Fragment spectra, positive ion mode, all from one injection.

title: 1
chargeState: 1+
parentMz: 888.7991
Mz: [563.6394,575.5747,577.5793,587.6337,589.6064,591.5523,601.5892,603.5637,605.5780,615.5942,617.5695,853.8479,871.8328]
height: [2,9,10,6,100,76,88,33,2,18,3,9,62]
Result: Composition C56H106NO6+; not identified further. A better scan would help confirm this. Eluted at 1672 s.

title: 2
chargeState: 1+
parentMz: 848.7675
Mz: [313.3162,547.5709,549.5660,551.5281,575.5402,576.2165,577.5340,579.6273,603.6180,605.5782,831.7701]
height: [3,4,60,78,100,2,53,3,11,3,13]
ann: [null,null,null,null,"C38H71O3+",null,null,null,null,null,null]
Result: Composition C53H102NO6+; not identified further. A better scan would help confirm this. Eluted at 1664 s.

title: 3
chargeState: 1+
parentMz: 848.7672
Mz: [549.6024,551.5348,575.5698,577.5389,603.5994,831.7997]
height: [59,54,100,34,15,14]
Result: Composition C53H102NO6+; not identified further. A better scan would help confirm this. Eluted at 1654 s.

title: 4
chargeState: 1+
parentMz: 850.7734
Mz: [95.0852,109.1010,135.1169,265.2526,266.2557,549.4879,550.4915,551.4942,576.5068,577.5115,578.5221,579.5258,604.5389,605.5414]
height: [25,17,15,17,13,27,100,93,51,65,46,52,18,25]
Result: Tentative composition C53H102NO6+. The selected precursor is its M+2 isotope peak. Eluted at 1649 s.

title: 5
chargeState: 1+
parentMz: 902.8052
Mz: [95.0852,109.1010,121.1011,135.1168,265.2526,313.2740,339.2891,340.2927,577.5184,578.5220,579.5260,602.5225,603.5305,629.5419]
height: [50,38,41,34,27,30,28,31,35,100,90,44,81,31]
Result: Composition C57H106NO6+; not identified further. The selected precursor is its M+2 isotope peak. Eluted at 1670 s.

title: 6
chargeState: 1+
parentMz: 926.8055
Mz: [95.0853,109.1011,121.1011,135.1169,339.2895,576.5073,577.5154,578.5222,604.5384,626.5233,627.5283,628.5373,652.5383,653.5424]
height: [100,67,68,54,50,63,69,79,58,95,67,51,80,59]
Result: Tentative composition C59H106NO6+. Eluted at 1641 s.

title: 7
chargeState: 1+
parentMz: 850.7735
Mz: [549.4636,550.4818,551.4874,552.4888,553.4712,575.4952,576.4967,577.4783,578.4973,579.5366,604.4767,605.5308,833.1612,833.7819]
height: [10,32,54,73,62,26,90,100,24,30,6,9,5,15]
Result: Tentative composition C53H102NO6+. The selected precursor is its M+2 isotope peak. Eluted at 1660 s.

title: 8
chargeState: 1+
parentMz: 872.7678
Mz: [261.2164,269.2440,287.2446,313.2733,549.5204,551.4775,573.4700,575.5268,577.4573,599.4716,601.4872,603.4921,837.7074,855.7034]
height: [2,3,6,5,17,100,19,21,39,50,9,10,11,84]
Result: Tentative composition C55H102NO6+. Much of the strong signal is not assigned to this ion. Eluted at 1643 s.

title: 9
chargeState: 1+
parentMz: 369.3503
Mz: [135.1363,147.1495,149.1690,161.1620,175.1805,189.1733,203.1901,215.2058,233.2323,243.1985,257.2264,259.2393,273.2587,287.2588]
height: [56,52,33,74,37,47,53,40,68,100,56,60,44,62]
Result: Composition C27H45+; not identified further. A better scan would help confirm this. Much of the strong signal is not assigned to this ion. Eluted at 1661 s.

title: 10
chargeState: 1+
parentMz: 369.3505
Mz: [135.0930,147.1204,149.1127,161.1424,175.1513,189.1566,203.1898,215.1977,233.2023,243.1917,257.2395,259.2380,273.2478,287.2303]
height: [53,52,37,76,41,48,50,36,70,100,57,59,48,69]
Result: Composition C27H45+; not identified further. A better scan would help confirm this. Much of the strong signal is not assigned to this ion. Eluted at 1651 s.

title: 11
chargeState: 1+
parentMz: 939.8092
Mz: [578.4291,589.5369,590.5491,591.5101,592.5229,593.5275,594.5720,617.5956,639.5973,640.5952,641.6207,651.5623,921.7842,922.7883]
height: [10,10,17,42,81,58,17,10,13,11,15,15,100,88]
ann: [null,null,"C38H72NO3+","C36H67N2O4+","C41H68O2+•","C41H69O2+","C42H74O+•","C40H77N2O2+",null,null,null,null,null,"C59H104NO6+"]
Result: Tentative composition C59H107N2O6+. This ion alone may not settle the call. Eluted at 1644 s.

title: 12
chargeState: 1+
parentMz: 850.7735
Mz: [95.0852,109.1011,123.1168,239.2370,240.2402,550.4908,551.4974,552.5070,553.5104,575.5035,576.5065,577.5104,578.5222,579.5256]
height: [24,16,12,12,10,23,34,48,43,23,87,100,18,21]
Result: Composition C53H102NO6+; not identified further. The selected precursor is its M+2 isotope peak. Eluted at 1659 s.

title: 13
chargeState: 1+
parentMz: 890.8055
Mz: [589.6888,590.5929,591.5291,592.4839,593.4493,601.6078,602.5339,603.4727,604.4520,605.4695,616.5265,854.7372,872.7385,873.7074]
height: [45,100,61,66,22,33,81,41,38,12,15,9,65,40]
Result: Composition C56H106NO6+; not identified further. The selected precursor is its M+2 isotope peak. Eluted at 1668 s.

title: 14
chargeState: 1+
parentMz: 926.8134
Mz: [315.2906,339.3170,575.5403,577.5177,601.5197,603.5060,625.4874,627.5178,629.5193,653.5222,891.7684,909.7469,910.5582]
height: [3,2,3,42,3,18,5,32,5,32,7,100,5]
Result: Tentative composition C59H108NO6+. A better scan would help confirm this. Much of the strong signal is not assigned to this ion. Eluted at 1665 s.

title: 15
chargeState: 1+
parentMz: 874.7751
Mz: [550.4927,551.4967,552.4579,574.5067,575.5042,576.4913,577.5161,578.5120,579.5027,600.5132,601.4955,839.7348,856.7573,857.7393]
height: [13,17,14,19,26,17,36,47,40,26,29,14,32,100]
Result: Tentative composition C55H102NO6+. The selected precursor is its M+2 isotope peak. Eluted at 1642 s.

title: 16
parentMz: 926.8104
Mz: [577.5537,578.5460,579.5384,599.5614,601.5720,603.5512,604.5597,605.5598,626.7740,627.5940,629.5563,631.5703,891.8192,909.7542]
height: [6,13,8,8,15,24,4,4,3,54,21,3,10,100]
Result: Composition C59H108NO6+; not identified further. A better scan would help confirm this. Eluted at 1657 s.

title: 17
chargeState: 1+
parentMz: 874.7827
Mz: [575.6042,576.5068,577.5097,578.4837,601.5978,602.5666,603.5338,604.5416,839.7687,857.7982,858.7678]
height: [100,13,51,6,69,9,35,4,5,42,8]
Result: Composition C55H104NO6+; not identified further. Eluted at 1650 s.

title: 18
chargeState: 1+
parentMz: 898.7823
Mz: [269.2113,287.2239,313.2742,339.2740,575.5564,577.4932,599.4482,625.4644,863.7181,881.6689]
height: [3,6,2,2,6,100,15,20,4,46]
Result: Tentative composition C57H104NO6+. Much of the strong signal is not assigned to this ion. Eluted at 1648 s.

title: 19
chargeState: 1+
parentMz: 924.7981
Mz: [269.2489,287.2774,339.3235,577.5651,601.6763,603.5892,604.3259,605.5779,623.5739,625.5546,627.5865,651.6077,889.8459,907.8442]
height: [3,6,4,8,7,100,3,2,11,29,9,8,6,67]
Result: Tentative composition C59H106NO6+. Eluted at 1648 s.

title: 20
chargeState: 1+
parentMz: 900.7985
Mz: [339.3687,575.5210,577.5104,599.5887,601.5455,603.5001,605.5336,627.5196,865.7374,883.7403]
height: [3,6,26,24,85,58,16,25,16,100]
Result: Tentative composition C57H106NO6+. Eluted at 1663 s.

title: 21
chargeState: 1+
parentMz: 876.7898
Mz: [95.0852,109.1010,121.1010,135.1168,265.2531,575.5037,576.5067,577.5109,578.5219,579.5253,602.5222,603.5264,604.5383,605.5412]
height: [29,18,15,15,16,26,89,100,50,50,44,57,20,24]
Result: Composition C55H104NO6+; not identified further. The selected precursor is its M+2 isotope peak. Eluted at 1650 s.

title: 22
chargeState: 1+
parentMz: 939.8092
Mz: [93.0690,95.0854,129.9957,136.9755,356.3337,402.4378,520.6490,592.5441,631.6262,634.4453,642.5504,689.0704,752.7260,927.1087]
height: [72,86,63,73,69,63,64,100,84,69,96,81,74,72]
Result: Tentative composition C59H107N2O6+. This ion alone may not settle the call. Eluted at 1644 s.

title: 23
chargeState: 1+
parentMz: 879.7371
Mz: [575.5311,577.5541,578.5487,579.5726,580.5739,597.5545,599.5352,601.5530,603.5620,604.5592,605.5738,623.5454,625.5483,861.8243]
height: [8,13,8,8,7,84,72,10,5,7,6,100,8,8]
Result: Composition C55H100NaO6+; not identified further. A better scan would help confirm this. Eluted at 1657 s.

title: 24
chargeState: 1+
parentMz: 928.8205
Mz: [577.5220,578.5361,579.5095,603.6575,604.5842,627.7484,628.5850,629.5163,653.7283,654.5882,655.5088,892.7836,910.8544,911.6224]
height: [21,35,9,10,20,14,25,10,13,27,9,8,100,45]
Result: Tentative composition C59H108NO6+. The selected precursor is its M+2 isotope peak. Eluted at 1666 s.

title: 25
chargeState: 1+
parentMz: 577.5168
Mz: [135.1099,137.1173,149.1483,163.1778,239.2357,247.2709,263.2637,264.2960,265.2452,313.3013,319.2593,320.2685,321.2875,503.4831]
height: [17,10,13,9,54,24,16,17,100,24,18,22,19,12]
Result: Composition C37H69O4+; not identified further. A better scan would help confirm this. Eluted at 1655 s.

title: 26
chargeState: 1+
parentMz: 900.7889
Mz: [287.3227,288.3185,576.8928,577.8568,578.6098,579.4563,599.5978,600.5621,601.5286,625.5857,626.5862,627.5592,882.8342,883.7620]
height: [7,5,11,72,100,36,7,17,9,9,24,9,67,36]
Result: Tentative composition C57H104NO6+. The selected precursor is its M+2 isotope peak. Eluted at 1646 s.

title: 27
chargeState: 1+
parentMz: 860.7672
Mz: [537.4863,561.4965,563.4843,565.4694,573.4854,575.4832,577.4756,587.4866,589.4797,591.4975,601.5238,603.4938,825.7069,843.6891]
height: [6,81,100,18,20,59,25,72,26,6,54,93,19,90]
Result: Tentative composition C54H102NO6+. Eluted at 1647 s.

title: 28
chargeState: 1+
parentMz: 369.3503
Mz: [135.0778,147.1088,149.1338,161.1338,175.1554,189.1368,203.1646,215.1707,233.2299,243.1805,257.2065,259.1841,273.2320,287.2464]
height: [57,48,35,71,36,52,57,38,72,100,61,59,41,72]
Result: Tentative composition C27H45+. A better scan would help confirm this. Much of the strong signal is not assigned to this ion. Eluted at 1670 s.

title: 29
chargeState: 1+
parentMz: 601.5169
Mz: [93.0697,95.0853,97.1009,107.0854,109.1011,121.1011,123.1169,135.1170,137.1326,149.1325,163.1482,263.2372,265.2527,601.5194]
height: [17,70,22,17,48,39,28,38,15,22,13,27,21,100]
ann: ["C7H9+","C7H11+","C7H13+","C8H11+","C8H13+","C9H13+","C9H15+","C10H15+","C10H17+","C11H17+","C12H19+","C18H31O+","C18H33O+","precursor"]
Result: Tentative composition C39H69O4+. Eluted at 1655 s.

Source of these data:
Sample origin: Homo sapiens
Material: plasma
Extract: modified Folch chloroform/methanol
Method: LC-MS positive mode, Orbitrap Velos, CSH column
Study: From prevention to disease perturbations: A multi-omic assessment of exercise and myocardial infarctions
